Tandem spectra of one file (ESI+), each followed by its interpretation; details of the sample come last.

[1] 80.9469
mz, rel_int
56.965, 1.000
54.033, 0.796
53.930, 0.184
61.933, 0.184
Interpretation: Likely inorganic or metal-containing ion. Retention 1.0 min. Collision energy 20.

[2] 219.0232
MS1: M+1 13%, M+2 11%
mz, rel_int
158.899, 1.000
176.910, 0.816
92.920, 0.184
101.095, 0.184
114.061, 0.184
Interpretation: Likely inorganic or metal-containing ion. Retention 1.0 min. Collision energy 20.

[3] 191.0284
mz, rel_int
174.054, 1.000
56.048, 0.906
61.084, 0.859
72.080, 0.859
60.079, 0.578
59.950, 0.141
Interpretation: Unknown. Retention 1.0 min. Collision energy 20.

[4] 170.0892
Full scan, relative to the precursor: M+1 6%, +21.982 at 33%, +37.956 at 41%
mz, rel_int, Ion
109.076, 1.000, C6H9N2+
67.039, 0.677, 
94.967, 0.138, 
144.134, 0.138, 
Interpretation: C7H12N3O2+; most likely C7H11N3O2 as [M+H]+. No structure assigned. This scan alone may not settle the call. Retention 1.0 min. Collision energy 20.
Candidates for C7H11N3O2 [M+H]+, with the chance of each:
- 1-Methyl-L-histidine, Cn1cnc(CC(N)C(=O)O)c1: 0.43
- Ipronidazole, CC(C)c1ncc([N+](=O)[O-])n1C: 0.14
- 3-methylhistidine, Cn1cncc1CC(N)C(=O)O: 0.06
- not listed: 0.37

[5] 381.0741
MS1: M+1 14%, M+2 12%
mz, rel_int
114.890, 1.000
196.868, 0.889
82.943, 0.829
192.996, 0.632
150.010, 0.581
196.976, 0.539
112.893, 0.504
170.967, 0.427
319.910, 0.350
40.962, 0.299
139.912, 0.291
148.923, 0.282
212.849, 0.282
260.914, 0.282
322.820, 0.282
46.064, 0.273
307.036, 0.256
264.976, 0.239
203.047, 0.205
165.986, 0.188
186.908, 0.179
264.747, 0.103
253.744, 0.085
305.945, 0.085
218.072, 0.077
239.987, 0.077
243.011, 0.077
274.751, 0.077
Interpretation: Likely inorganic or metal-containing ion. Retention 1.1 min. Collision energy 20.

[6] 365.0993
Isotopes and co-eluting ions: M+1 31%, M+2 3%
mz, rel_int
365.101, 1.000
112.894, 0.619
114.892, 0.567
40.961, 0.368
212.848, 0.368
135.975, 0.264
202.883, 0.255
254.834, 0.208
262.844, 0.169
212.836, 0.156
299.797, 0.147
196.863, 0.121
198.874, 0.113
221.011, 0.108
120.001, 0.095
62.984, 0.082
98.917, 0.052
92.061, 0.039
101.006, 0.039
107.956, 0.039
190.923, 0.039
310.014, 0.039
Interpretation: Best ion formula, uncertain: C12H22NaO11+. This scan alone may not settle the call. Some main peaks are unassigned, so the spectrum may be mixed. Retention 1.1 min. Collision energy 20.

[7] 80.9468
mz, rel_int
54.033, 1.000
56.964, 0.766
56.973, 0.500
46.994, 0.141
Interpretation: Likely inorganic or metal-containing ion. This scan alone may not settle the call. Retention 1.1 min. Collision energy 20.

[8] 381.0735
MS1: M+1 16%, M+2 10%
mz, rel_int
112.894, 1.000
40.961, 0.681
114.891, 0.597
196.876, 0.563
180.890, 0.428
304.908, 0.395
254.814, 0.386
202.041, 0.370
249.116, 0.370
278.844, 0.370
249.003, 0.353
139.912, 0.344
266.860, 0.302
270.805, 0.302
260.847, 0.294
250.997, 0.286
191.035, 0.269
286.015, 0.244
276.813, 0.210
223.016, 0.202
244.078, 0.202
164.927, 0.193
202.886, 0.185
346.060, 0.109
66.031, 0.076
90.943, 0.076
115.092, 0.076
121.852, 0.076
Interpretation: Likely inorganic or metal-containing ion. Retention 1.1 min. Collision energy 20.

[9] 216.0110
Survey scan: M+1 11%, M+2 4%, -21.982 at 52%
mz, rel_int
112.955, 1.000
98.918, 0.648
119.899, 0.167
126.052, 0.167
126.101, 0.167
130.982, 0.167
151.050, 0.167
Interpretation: Likely inorganic or metal-containing ion. Retention 1.1 min. Collision energy 20.

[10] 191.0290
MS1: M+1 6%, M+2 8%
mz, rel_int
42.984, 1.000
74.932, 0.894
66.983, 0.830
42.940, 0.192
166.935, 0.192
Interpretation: Likely inorganic or metal-containing ion. Retention 1.1 min. Collision energy 20.

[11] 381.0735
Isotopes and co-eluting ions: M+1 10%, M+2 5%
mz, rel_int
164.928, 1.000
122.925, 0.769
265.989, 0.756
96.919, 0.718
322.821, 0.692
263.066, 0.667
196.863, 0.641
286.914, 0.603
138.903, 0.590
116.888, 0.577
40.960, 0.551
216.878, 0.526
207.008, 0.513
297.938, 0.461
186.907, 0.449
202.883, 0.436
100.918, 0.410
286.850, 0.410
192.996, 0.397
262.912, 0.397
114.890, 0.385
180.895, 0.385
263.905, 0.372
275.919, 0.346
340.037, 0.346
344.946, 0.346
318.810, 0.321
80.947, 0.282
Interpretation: Likely inorganic or metal-containing ion. Retention 1.1 min. Collision energy 20.

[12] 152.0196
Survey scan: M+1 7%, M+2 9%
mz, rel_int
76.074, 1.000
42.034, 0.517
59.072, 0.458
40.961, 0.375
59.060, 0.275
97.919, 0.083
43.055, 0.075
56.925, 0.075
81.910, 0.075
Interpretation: Best ion formula, uncertain: C4H7KN3O+. Another ion of the same compound would help confirm this. Some main peaks are unassigned, so the spectrum may be mixed. Retention 1.1 min. Collision energy 20.

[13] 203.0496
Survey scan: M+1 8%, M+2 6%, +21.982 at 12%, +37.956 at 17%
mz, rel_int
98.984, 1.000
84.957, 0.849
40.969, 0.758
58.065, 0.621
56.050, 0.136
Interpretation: Fragments with one fitting formula: 58.065 C3H8N+, 56.050 C3H6N+. Retention 1.1 min. Collision energy 20.

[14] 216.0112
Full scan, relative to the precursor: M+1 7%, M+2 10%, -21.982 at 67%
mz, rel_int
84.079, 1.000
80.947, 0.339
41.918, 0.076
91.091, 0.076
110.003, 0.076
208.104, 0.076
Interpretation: Unknown. Retention 1.1 min. Collision energy 20.

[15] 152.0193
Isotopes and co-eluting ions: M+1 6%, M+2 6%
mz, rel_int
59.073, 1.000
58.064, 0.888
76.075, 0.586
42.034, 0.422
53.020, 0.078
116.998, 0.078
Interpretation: Ranked ion formulas (unconfirmed): C4H10NOS2+ 0.53. If C4H10NOS2+: assigned ions: 76.075 C3H10NO+, 58.064 C3H8N+, 42.034 C2H4N+. Retention 1.1 min. Collision energy 20.

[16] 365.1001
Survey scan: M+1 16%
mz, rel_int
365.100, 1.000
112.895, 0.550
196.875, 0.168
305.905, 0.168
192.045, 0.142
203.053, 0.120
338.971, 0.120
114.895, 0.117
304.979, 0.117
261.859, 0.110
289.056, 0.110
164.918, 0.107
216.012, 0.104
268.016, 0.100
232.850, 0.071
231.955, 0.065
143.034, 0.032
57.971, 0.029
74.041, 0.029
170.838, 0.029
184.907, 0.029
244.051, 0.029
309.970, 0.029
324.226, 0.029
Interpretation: Best ion formula, uncertain: C12H22NaO11+. This scan alone may not settle the call. Retention 1.1 min. Collision energy 20.

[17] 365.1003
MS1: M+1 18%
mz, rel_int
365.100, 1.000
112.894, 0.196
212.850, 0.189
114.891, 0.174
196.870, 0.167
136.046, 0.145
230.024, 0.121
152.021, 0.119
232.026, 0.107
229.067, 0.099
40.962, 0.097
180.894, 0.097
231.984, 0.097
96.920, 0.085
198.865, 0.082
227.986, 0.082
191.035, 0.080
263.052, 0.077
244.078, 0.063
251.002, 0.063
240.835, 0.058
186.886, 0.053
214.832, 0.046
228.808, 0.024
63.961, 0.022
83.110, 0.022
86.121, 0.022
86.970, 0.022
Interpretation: Best ion formula, uncertain: C12H22NaO11+. This scan alone may not settle the call. Retention 1.1 min. Collision energy 20.

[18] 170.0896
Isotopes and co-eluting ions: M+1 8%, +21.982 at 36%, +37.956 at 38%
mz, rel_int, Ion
109.072, 1.000, 
56.049, 0.988, C3H6N+
124.086, 0.876, C6H10N3+
54.033, 0.111, C3H4N+
Interpretation: C7H12N3O2+; most likely C7H11N3O2 as [M+H]+. No structure assigned. Retention 1.1 min. Collision energy 20.
Candidates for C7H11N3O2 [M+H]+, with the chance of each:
- 1-Methyl-L-histidine, Cn1cnc(CC(N)C(=O)O)c1: 0.30
- N-Methylhistidine, CNC(Cc1cnc[nH]1)C(=O)O: 0.04
- 3-methylhistidine, Cn1cncc1CC(N)C(=O)O: 0.04
- not listed: 0.62

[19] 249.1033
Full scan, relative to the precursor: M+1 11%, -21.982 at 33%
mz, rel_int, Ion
136.047, 1.000, C4H7N3NaO+
189.044, 0.309, 
190.046, 0.239, 
83.008, 0.222, 
138.056, 0.210, 
143.040, 0.189, 
101.993, 0.177, C4HNNaO+
189.999, 0.173, 
210.140, 0.169, 
129.012, 0.161, 
148.032, 0.152, 
204.095, 0.144, 
40.962, 0.111, 
185.054, 0.074, 
119.998, 0.049, 
182.071, 0.037, 
198.763, 0.037, 
Interpretation: [2M+Na]+ of C4H7N3O; best candidate, uncertain: Creatinine, CN1CC(=O)NC1=N. Another ion of the same compound would help confirm this. Retention 1.1 min. Collision energy 20.

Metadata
Organism or sample type: Homo sapiens
Acquired on: Bruker TIMS tof MS
Study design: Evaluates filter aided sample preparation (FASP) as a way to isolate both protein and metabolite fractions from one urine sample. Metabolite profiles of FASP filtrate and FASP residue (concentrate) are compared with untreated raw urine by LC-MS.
Material: urine
Extract: untreated raw urine
Sample: factor: Metabolite peak Area; sample source: Urine; chromatography: Reversed phase; Bruker Intensity Solo 1.8 C18-2 (2.1 × 100 mm 1.8 μm 90 Å)
Data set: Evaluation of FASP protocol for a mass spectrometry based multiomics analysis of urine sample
